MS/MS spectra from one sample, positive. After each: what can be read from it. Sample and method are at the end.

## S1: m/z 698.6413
strong (>30%): 369.353 [C27H45+] 698.649 [precursor]
medium (5-30%): 100.113 101.116 635.485 663.580
weak (<5%): 189.166 243.221 295.191 295.227 [C18H31O3+] 323.228 324.231 [C22H30NO+] 365.333 367.327 383.328 467.410 583.563 605.551 662.652 680.652 681.493 681.575
-> Tentative composition C46H84NO3+. Confidence 0.73. RT = 8.5 min

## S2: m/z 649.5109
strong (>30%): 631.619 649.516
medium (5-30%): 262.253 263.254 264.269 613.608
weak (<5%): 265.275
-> Tentative composition C38H74KO5+. This ion alone may not settle the call. Some main peaks are unassigned, so the spectrum may be mixed. RT = 8.7 min

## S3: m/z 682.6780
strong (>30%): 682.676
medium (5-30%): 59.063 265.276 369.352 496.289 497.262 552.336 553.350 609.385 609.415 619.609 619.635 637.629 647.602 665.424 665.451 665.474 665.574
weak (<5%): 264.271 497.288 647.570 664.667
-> Losses from the precursor: H2O to 664.667. RT = 8.7 min

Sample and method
Species: Homo sapiens
Run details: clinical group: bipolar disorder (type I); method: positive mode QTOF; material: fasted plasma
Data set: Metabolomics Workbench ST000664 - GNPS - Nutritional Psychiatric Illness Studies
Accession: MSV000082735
